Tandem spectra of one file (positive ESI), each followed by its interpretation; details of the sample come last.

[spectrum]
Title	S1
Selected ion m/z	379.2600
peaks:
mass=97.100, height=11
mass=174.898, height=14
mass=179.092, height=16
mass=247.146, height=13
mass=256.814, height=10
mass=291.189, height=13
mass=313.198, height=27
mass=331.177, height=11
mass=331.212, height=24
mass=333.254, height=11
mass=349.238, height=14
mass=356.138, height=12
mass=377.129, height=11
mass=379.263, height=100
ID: Neutral losses: CH2O2 to 333.254. Small ions: 97.100 C7H13+. No formula scored well. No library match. RT = 463 s

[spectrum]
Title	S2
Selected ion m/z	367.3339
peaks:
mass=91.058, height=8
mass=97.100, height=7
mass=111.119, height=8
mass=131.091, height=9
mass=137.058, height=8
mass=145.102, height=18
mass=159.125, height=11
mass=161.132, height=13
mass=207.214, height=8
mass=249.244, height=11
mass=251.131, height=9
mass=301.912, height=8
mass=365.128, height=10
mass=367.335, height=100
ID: Best ion formula, uncertain: C27H43+. A better scan would help confirm this. RT = 494 s

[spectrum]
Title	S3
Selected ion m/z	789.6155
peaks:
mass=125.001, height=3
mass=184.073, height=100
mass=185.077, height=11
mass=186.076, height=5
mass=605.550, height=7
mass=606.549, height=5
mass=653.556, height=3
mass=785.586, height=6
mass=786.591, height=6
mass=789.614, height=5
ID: A weak lead: PC 36:1, C44H86NO8P, [M+H]+. What was isolated is the M+1 isotope of that ion. RT = 532 s

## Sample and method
Species: Mus musculus
MS platform: maXis
Project: CalTech murine model autism study
Repository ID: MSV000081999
